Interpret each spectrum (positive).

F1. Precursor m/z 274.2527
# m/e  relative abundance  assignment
79.0547  10  C6H7+
81.0705  100  C6H9+
83.0862  10  C6H11+
84.0814  7  C5H10N+
93.0704  16  C7H9+
95.0861  50  C7H11+
105.0702  11  C8H9+
107.0859  18  C8H11+
109.1015  19  C8H13+
119.0859  13  C9H11+
121.1015  14  C9H13+
123.1173  7  C9H15+
133.1014  9
135.0807  7
137.1325  13  C10H17+
138.1279  19  C9H16N+
145.1013  7
147.1167  8  C11H15+
149.1328  7  C11H17+
159.1165  8  C12H15+
161.1330  8  C12H17+
164.1435  21  C11H18N+
173.1328  7  C13H17+
214.1301  7
226.2529  15
238.2523  12
256.2635  92
274.2520  47  C19H32N+ (precursor)
Call: Best ion formula, uncertain: C19H32N+. Elutes at 566 s.

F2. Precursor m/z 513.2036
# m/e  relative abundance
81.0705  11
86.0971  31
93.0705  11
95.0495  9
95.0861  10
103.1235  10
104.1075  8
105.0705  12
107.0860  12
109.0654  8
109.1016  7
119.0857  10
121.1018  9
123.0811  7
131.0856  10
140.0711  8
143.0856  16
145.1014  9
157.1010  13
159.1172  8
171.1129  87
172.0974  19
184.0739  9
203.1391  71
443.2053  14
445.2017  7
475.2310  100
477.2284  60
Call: Losses from the precursor: HCl to 477.2284. Fragments with one fitting formula: 172.0974 C8H14NO3+, 171.1129 C8H15N2O2+, 159.1172 C12H15+, 143.0856 C11H11+, 140.0711 C7H10NO2+, 131.0856 C10H11+, 123.0811 C8H11O+, 121.1018 C9H13+, 119.0857 C9H11+, 109.1016 C8H13+, 109.0654 C7H9O+, 107.0860 C8H11+, 105.0705 C8H9+, 104.1075 C5H14NO+, 103.1235 C5H15N2+, 95.0861 C7H11+, 95.0495 C6H7O+, 93.0705 C7H9+, 86.0971 C5H12N+, 81.0705 C6H9+. Elutes at 568 s.

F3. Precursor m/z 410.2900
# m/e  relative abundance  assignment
79.0548  37  C6H7+
81.0705  39  C6H9+
91.0548  40  C7H7+
93.0704  45  C7H9+
95.0860  40  C7H11+
105.0703  41  C8H9+
107.0858  41  C8H11+
109.1015  26  C8H13+
117.0702  38  C9H9+
119.0857  49  C9H11+
121.1015  32  C9H13+
131.0857  49  C10H11+
133.1015  41
143.0855  34  C11H11+
145.1012  45
147.0805  29  C10H11O+
157.1012  33  C12H13+
159.1167  28  C12H15+
169.1009  33  C13H13+
171.1167  26  C13H15+
182.0577  35  C9H10O4+•
185.1323  33  C14H17+
209.1328  29  C16H17+
287.1641  45
315.1587  37
347.1849  100
361.1638  28
375.2191  26
Call: Ion C23H40NO5+, likely [M+NH4]+ of C23H36O5; structure open. Elutes at 573 s.

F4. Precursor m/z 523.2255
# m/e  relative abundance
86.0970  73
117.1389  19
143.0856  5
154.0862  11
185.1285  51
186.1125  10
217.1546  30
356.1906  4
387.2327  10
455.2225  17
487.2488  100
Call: Fragments with one fitting formula: 143.0856 C11H11+, 117.1389 C6H17N2+, 86.0970 C5H12N+. Commonly read as 86.0970 (leucine or isoleucine immonium), though other structures fit. Elutes at 575 s.

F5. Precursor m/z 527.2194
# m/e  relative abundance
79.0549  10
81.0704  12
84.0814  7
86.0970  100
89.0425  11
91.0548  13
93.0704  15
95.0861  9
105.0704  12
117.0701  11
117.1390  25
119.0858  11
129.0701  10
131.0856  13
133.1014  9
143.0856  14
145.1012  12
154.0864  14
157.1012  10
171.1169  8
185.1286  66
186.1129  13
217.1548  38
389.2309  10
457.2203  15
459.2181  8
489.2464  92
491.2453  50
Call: Losses from the precursor: HCl to 491.2453. Fragments with one fitting formula: 154.0864 C8H12NO2+, 143.0856 C11H11+, 131.0856 C10H11+, 129.0701 C10H9+, 119.0858 C9H11+, 117.1390 C6H17N2+, 117.0701 C9H9+, 105.0704 C8H9+, 95.0861 C7H11+, 93.0704 C7H9+, 91.0548 C7H7+, 86.0970 C5H12N+, 84.0814 C5H10N+, 81.0704 C6H9+, 79.0549 C6H7+. Commonly read as 86.0970 (leucine or isoleucine immonium), though other structures fit. Elutes at 575 s.

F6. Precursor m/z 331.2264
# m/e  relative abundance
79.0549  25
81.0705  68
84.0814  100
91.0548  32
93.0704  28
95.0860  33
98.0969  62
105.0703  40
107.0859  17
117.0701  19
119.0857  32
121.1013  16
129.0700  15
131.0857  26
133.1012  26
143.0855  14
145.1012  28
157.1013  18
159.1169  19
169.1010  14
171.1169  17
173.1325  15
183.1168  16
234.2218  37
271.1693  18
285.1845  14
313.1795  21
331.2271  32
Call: Losses from the precursor: C2H6O to 285.1845. Fragments with one fitting formula: 157.1013 C12H13+, 143.0855 C11H11+, 131.0857 C10H11+, 129.0700 C10H9+, 121.1013 C9H13+, 119.0857 C9H11+, 117.0701 C9H9+, 107.0859 C8H11+, 105.0703 C8H9+, 98.0969 C6H12N+, 95.0860 C7H11+, 93.0704 C7H9+, 91.0548 C7H7+, 84.0814 C5H10N+, 81.0705 C6H9+, 79.0549 C6H7+. Commonly read as 91.0548 (benzyl or tropylium), 84.0814 (lysine or pipecolate immonium), though other structures fit. Elutes at 584 s.

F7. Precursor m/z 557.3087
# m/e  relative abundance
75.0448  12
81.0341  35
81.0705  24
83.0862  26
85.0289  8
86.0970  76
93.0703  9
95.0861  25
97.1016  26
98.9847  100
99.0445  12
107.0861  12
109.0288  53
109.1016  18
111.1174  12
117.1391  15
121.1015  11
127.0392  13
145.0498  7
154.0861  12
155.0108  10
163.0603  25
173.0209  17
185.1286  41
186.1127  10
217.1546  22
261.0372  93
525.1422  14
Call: Fragments with one fitting formula: 145.0498 C6H9O4+, 127.0392 C6H7O3+, 121.1015 C9H13+, 117.1391 C6H17N2+, 111.1174 C8H15+, 109.1016 C8H13+, 109.0288 C6H5O2+, 107.0861 C8H11+, 99.0445 C5H7O2+, 97.1016 C7H13+, 95.0861 C7H11+, 93.0703 C7H9+, 86.0970 C5H12N+, 85.0289 C4H5O2+, 83.0862 C6H11+, 81.0705 C6H9+, 81.0341 C5H5O+. Commonly read as 86.0970 (leucine or isoleucine immonium), though other structures fit. Elutes at 589 s.

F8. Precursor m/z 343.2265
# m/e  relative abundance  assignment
79.0549  38  C6H7+
81.0705  56  C6H9+
91.0547  43  C7H7+
93.0704  45  C7H9+
95.0861  48  C7H11+
105.0702  51  C8H9+
107.0859  35  C8H11+
109.1015  32  C8H13+
117.0701  51  C9H9+
119.0857  47  C9H11+
121.1014  30  C9H13+
129.0700  30  C10H9+
131.0857  54  C10H11+
133.1014  43
143.0856  48  C11H11+
145.1013  50
147.1169  28  C11H15+
157.1013  38  C12H13+
159.1168  43  C12H15+
169.1011  36  C13H13+
171.1167  37  C13H15+
173.1326  38  C13H17+
183.1169  30  C14H15+
185.1325  28  C14H17+
227.1793  50  C17H23+
265.1950  28  C20H25+ loss of C2H6O3
282.2791  31
325.2155  100
Call: Composition C22H31O3+; not identified further. Elutes at 600 s.
Chance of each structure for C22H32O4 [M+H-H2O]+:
Iloprost, CC#CCC(C)C(O)C=CC1C(O)CC2CC(=CCCCC(=O)O)CC21 (0.08)
something else (0.92)

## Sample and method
Source given for the study: environmental samples
Mass spectrometer: Q Exactive
Preparation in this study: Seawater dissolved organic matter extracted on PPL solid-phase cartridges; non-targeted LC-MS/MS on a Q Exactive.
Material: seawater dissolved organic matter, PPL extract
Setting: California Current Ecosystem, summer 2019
Extract: PPL solid-phase extraction
Project: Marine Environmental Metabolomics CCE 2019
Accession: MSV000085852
